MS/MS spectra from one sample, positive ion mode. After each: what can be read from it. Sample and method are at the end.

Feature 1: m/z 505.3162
195.0031 (100), 79.0550 (89, C6H7+), 93.0705 (81, C7H9+), 91.0548 (74, C7H7+), 67.0551 (68, C5H7+), 487.3044 (62), 281.1749 (58, C16H25O4+), 81.0706 (56, C6H9+), 105.0704 (56, C8H9+), 147.1169 (47, C11H15+), 207.1381 (43, C13H19O2+), 171.1170 (40, C13H15+), 95.0862 (34, C7H11+), 55.0552 (34, C4H7+), 119.0860 (32, C9H11+), 95.0497 (32, C6H7O+), 81.0342 (29, C5H5O+), 69.0707 (27, C5H9+)
ID: The ion is C29H45O7+. Collision energy 27.5.

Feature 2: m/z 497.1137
127.0392 (100, C6H7O3+), 85.0290 (97, C4H5O2+), 109.0288 (62, C6H5O2+), 81.0341 (55, C5H5O+), 69.0342 (53, C4H5O+), 273.0602 (45), 87.0083 (44, C3H3O3+), 97.0290 (41, C5H5O2+), 453.2080 (30), 105.0184 (27, C3H5O4+), 189.0391 (23, C7H9O6+), 169.0494 (21, C8H9O4+), 95.0496 (19, C6H7O+), 411.1981 (17), 99.0443 (17, C5H7O2+), 231.0494 (16), 151.0392 (16, C8H7O3+), 145.0494 (16, C6H9O4+)
ID: Tentative composition C18H25O16+. Collision energy 27.5.

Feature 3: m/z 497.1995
497.1995 (100, precursor), 453.2099 (31, C21H34NaO9+ loss of CO2), 411.1987 (14), 380.1433 (3), 249.1488 (3, C15H21O3+), 85.0291 (1, C4H5O2+), 393.1876 (1), 338.1334 (1), 86.0969 (1), 277.1416 (1), 227.0529 (1), 454.2150 (1), 69.0342 (1), 185.0421 (1), 365.1237 (1), 69.0708 (1), 105.0703 (1), 109.0293 (1)
ID: Ion C22H34NaO11+, likely [M+Na]+ of C22H34O11; structure open. Collision energy 27.5.

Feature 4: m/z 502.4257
439.3572 (100, C30H47O2+ loss of C2H9NO), 457.3683 (96, C30H49O3+ loss of C2H7N), 109.1017 (25, C8H13+), 95.0860 (20, C7H11+), 299.2363 (18), 81.0706 (15, C6H9+), 121.1017 (15, C9H13+), 271.2056 (13, C19H27O+), 149.0962 (12, C10H13O+), 107.0860 (11, C8H11+), 177.1637 (9, C13H21+), 69.0706 (8, C5H9+), 175.1488 (7, C13H19+), 93.0705 (7, C7H9+), 502.4240 (7, precursor), 421.3450 (7), 133.1013 (7, C10H13+), 245.1902 (7, C17H25O+)
ID: Ion C32H56NO3+, likely [M+NH4]+ of C32H52O3; structure open. Collision energy 27.5.

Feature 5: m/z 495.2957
67.0551 (100, C5H7+), 81.0707 (100, C6H9+), 495.2958 (97, precursor), 79.0550 (87, C6H7+), 81.0342 (85, C5H5O+), 211.1330 (82, C12H19O3+), 93.0706 (81, C7H9+), 91.0549 (73, C7H7+), 193.1226 (64, C12H17O2+), 55.0552 (63, C4H7+), 105.0704 (50, C8H9+), 119.0859 (49, C9H11+), 107.0860 (46, C8H11+), 95.0861 (44, C7H11+), 477.2851 (43, C27H41O7+ loss of H2O), 83.0499 (43, C5H7O+), 83.0863 (42, C6H11+), 227.1277 (41, C12H19O4+)
ID: Tentative composition C27H43O8+. Collision energy 27.5.

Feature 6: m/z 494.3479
431.2817 (100, C26H39O5+ loss of C2H9NO), 203.1282 (77, C10H19O4+), 125.0965 (60, C8H13O+), 399.2548 (45, C25H35O4+ loss of C3H13NO2), 97.1019 (44, C7H13+), 79.0553 (43, C6H7+), 83.0864 (40, C6H11+), 67.0551 (38, C5H7+), 58.0660 (34, C3H8N+), 70.9202 (34), 70.9169 (34), 81.0707 (33, C6H9+), 55.0553 (32, C4H7+), 107.0861 (28, C8H11+), 105.0705 (25, C8H9+)
ID: Tentative composition C28H48NO6+. Collision energy 27.5.

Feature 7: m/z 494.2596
175.1483 (100, C13H19+), 119.0858 (77, C9H11+), 211.1693 (75, C13H23O2+), 135.1169 (54, C10H15+), 107.0858 (20, C8H11+), 193.1586 (19, C13H21O+), 95.0862 (19, C7H11+), 133.1012 (17, C10H13+), 93.0705 (16, C7H9+), 81.0705 (14, C6H9+), 105.0703 (13, C8H9+), 123.1171 (9, C9H15+), 71.0500 (6, C4H7O+), 85.0289 (5, C4H5O2+), 79.0548 (5, C6H7+), 69.0707 (5, C5H9+), 91.0550 (4, C7H7+), 67.0549 (4, C5H7+)
ID: Ion C22H40NO11+, likely [M+NH4]+ of C22H36O11; structure open. Collision energy 27.5.

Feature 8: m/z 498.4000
89.0603 (100, C4H9O2+), 133.0860 (50, C6H13O3+), 57.0708 (37, C4H9+), 71.0862 (30, C5H11+), 85.1019 (26, C6H13+), 177.1124 (20, C8H17O4+), 481.3734 (14), 327.2016 (10, C14H31O8+), 69.0705 (8, C5H9+), 73.0654 (8, C4H9O+), 83.0861 (7, C6H11+), 55.0549 (7, C4H7+), 199.2059 (7, C13H27O+), 243.2322 (7, C15H31O2+), 287.2587 (6), 81.0705 (5, C6H9+), 87.0445 (5, C4H7O2+), 95.0860 (5, C7H11+)
ID: Tentatively CCCCCCCCCCCOCCOCCOCCOCCOCCOCCOCCO or a related isomer (C25H52O8, [M+NH4]+). Likely class: Organooxygen compounds. Collision energy 27.5.
Candidates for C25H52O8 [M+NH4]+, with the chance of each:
- CCCCCCCCCCOCC(C)OCCOCCOCCOCCOCCOCCO: 0.30
- CCCCCCCCCCCOCCOCCOCCOCCOCCOCCOCCO: 0.12
- other: 0.58

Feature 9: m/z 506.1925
315.1340 (100, C17H19N2O4+), 119.0733 (78, C8H9N+•), 269.1288 (32, C16H17N2O2+), 136.0760 (26, C8H10NO+), 478.1971 (25), 134.0603 (19, C8H8NO+), 254.1182 (17, C16H16NO2+), 252.1019 (16, C16H14NO2+), 91.0548 (13, C7H7+), 135.0681 (13, C8H9NO+•), 461.1704 (12), 146.0600 (11, C9H8NO+), 119.0496 (9, C8H7O+), 118.0658 (8, C8H8N+), 298.1081 (8, C17H16NO4+), 107.0497 (8, C7H7O+), 489.1661 (7, C27H25N2O7+ loss of NH3), 256.0967 (6, C15H14NO3+)
ID: Tentative composition C27H28N3O7+. Likely class: Carboxylic acids and derivatives. Collision energy 27.5.
Candidates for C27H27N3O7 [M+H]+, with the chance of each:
- NC1Cc2ccc(O)c(c2)Oc2ccc(cc2)CC(C(=O)O)NC(=O)C(Cc2ccc(O)cc2)NC1=O (in silico): 0.12
- other: 0.88

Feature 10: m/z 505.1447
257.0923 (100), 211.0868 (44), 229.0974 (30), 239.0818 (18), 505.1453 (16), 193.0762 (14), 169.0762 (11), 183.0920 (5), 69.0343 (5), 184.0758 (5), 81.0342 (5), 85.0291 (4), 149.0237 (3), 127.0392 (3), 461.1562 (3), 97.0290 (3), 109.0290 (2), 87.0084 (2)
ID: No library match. Formula candidates: C23H25N2O11+, score 0.23. Collision energy 27.5.

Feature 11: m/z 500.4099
439.3575 (100, C30H47O2+ loss of C2H7NO), 457.3684 (73, C30H49O3+ loss of C2H5N), 109.1015 (29, C8H13+), 95.0862 (19, C7H11+), 81.0706 (16, C6H9+), 271.2057 (15, C19H27O+), 299.2371 (14, C21H31O+), 121.1016 (14, C9H13+), 69.0706 (13, C5H9+), 70.0088 (12), 83.0861 (12, C6H11+), 107.0859 (12, C8H11+), 245.1902 (11, C17H25O+), 177.1640 (10, C13H21+), 135.1172 (10, C10H15+), 149.0966 (9, C10H13O+), 67.0552 (9, C5H7+), 70.0045 (9)
ID: Tentative composition C32H54NO3+. Collision energy 27.5.

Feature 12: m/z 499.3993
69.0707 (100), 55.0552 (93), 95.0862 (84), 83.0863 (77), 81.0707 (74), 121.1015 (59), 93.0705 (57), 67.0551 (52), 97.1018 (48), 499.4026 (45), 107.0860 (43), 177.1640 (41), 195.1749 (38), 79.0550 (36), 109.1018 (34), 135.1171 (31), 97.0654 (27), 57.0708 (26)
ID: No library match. No confident formula. Fragments with one fitting formula: 135.1171 C10H15+, 121.1015 C9H13+, 109.1018 C8H13+, 107.0860 C8H11+, 97.1018 C7H13+, 97.0654 C6H9O+, 95.0862 C7H11+, 93.0705 C7H9+. Collision energy 27.5.

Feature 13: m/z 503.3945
273.2062 (100, C15H29O4+), 69.0707 (81, C5H9+), 81.0706 (74, C6H9+), 287.2220 (70, C16H31O4+), 83.0863 (70, C6H11+), 55.0551 (66, C4H7+), 95.0862 (61, C7H11+), 67.0551 (56, C5H7+), 97.1018 (49, C7H13+), 485.3845 (48, C28H53O6+ loss of H2O), 79.0549 (40, C6H7+), 107.0861 (39, C8H11+), 93.0704 (38, C7H9+), 121.1015 (37, C9H13+), 109.1014 (26, C8H13+), 163.1485 (26, C12H19+), 195.1737 (23), 97.0653 (23, C6H9O+)
ID: Tentative composition C28H55O7+. Collision energy 27.5.
Candidates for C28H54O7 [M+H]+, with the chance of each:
- CCCCCCCCCC=CCCCCCCCC(=O)OCC(CO)COCOCC(CO)CO: 0.21
- other: 0.79

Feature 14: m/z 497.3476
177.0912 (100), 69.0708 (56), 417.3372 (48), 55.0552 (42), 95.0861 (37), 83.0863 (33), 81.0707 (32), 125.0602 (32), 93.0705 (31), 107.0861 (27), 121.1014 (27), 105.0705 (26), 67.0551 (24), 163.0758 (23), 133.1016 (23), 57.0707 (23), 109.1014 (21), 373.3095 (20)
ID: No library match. No confident formula. Fragments with one fitting formula: 133.1016 C10H13+, 125.0602 C7H9O2+, 121.1014 C9H13+, 109.1014 C8H13+, 107.0861 C8H11+, 105.0705 C8H9+, 95.0861 C7H11+, 93.0705 C7H9+, 83.0863 C6H11+. Collision energy 27.5.

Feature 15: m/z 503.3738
79.0550 (100, C6H7+), 313.2737 (75), 91.0548 (70, C7H7+), 163.1119 (69, C11H15O+), 57.0708 (69, C4H9+), 67.0551 (61, C5H7+), 145.1013 (56, C11H13+), 107.0496 (55, C7H7O+), 117.0702 (52, C9H9+), 71.0863 (47, C5H11+), 173.0962 (45, C12H13O+), 81.0706 (43, C6H9+), 503.3741 (42, precursor), 105.0703 (39, C8H9+), 95.0861 (39, C7H11+), 131.0858 (39, C10H11+), 191.1070 (38, C12H15O2+), 93.0705 (30, C7H9+)
ID: Tentative composition C31H51O5+. Collision energy 27.5.

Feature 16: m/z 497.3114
95.0862 (100, C7H11+), 261.1849 (56, C17H25O2+), 243.1744 (45, C17H23O+), 81.0706 (38, C6H9+), 119.0859 (37, C9H11+), 121.1015 (35, C9H13+), 93.0705 (34, C7H9+), 107.0860 (33, C8H11+), 67.0551 (33, C5H7+), 123.0807 (31, C8H11O+), 411.1698 (27), 291.1263 (27), 109.1017 (23, C8H13+), 98.9759 (23), 105.0705 (22, C8H9+), 141.0910 (21, C8H13O2+), 133.1013 (21, C10H13+), 225.1640 (20, C17H21+)
ID: Tentative composition C27H45O8+. Collision energy 27.5.

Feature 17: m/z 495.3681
81.0707 (100, C6H9+), 95.0862 (93, C7H11+), 93.0706 (76, C7H9+), 67.0551 (71, C5H7+), 107.0860 (69, C8H11+), 105.0704 (67, C8H9+), 79.0551 (61, C6H7+), 109.1015 (57, C8H13+), 167.0703 (50, C9H11O3+), 91.0549 (47, C7H7+), 121.1015 (46, C9H13+), 119.0857 (46, C9H11+), 69.0707 (46, C5H9+), 459.3460 (43), 55.0552 (41, C4H7+), 145.1016 (33, C11H13+), 131.0859 (31, C10H11+), 133.1017 (31, C10H13+)
ID: Tentative composition C29H51O6+. Collision energy 27.5.

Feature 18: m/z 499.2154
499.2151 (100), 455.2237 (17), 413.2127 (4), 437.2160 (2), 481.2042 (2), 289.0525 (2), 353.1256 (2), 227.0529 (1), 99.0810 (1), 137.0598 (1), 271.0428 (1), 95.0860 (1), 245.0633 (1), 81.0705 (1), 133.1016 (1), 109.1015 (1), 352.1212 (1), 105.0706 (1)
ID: Ion C22H36NaO11+, likely [M+Na]+ of C22H36O11; structure open. Collision energy 27.5.

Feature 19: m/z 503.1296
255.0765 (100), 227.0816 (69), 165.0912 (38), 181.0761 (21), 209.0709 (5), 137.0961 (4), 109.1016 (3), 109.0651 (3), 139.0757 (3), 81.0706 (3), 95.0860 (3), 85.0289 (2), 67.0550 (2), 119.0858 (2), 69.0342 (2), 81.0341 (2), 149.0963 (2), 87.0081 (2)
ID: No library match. Formula candidates: C23H23N2O11+, score 0.71. Top candidate: [M+H]+ of C23H22N2O11. Assuming C23H23N2O11+: fragment formulas: 255.0765 C14H11N2O3+, 227.0816 C13H11N2O2+, 209.0709 C13H9N2O+, 181.0761 C12H9N2+, 165.0912 C10H13O2+, 137.0961 C9H13O+. Collision energy 27.5.

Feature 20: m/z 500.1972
85.0291 (100, C4H5O2+), 127.0392 (88, C6H7O3+), 97.0290 (84, C5H5O2+), 69.0343 (61, C4H5O+), 87.0083 (42, C3H3O3+), 109.0288 (42, C6H5O2+), 105.0187 (40, C3H5O4+), 81.0342 (35, C5H5O+), 189.0396 (34, C7H9O6+), 73.0292 (32, C3H5O2+), 273.0601 (31), 223.0605 (26, C11H11O5+), 145.0496 (25, C6H9O4+), 103.0395 (23, C4H7O3+), 241.0706 (20, C11H13O6+), 125.0238 (18, C6H5O3+), 57.0344 (18, C3H5O+), 231.0508 (17, C9H11O7+)
ID: Tentative composition C19H34NO14+. Collision energy 27.5.

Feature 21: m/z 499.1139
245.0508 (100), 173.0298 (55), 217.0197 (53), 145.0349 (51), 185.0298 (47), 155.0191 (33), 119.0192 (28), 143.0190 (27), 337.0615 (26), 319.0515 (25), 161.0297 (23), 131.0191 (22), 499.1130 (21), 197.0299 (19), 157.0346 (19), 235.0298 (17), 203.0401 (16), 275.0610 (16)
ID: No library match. No confident formula. Neutral losses: C6H10O5 to 337.0615, C6H12O6 to 319.0515. Collision energy 27.5.

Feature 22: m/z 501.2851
79.0550 (100, C6H7+), 55.0552 (95, C4H7+), 67.0551 (80, C5H7+), 97.1018 (78, C7H13+), 155.0856 (73, C12H11+), 91.0549 (63, C7H7+), 129.0701 (60, C10H9+), 125.0964 (57, C8H13O+), 483.2744 (54, C29H39O6+ loss of H2O), 81.0707 (53, C6H9+), 391.2271 (47, C26H31O3+), 189.1124 (46, C9H17O4+), 105.0705 (43, C8H9+), 83.0861 (42, C6H11+), 117.0703 (41, C9H9+), 93.0706 (39, C7H9+), 107.0859 (37, C8H11+), 501.2843 (35, precursor)
ID: Tentative composition C29H41O7+. Collision energy 27.5.

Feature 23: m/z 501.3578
501.3577 (100, precursor), 93.0705 (98, C7H9+), 81.0706 (87, C6H9+), 79.0550 (85, C6H7+), 67.0551 (69, C5H7+), 121.1016 (45, C9H13+), 91.0548 (41, C7H7+), 149.1327 (31, C11H17+), 107.0860 (29, C8H11+), 95.0861 (28, C7H11+), 55.0552 (27, C4H7+), 105.0703 (22, C8H9+), 69.0707 (21, C5H9+), 159.1168 (21, C12H15+), 131.0858 (18, C10H11+), 119.0859 (17, C9H11+), 83.0863 (14, C6H11+), 117.0702 (14, C9H9+)
ID: Tentative composition C31H49O5+. Collision energy 27.5.

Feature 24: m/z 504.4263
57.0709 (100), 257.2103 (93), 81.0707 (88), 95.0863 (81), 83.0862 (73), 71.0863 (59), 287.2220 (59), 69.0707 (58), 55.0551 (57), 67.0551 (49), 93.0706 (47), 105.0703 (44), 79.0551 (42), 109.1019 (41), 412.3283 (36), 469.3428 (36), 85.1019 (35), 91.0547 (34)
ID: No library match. No confident formula. Fragments with one fitting formula: 109.1019 C8H13+, 105.0703 C8H9+, 95.0863 C7H11+, 93.0706 C7H9+, 91.0547 C7H7+, 85.1019 C6H13+, 83.0862 C6H11+. Commonly read as 91.0547 (benzyl or tropylium), though other structures fit. Collision energy 27.5.

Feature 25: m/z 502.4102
257.2114 (100, C15H29O3+), 285.2056 (69), 95.0862 (58, C7H11+), 467.3765 (40), 81.0705 (30, C6H9+), 229.1794 (30), 109.1015 (30, C8H13+), 83.0864 (27, C6H11+), 67.0551 (25, C5H7+), 55.0549 (18, C4H7+), 70.0535 (18), 57.0707 (17, C4H9+), 457.3640 (16), 85.1017 (12, C6H13+), 69.0707 (12, C5H9+), 123.1169 (10, C9H15+), 439.3568 (8), 93.0706 (8, C7H9+)
ID: Tentative composition C28H56NO6+. Collision energy 27.5.

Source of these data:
Organism listed for the study: Nephrolepis auriculata
Mass spectrometer: Q Exactive
Title: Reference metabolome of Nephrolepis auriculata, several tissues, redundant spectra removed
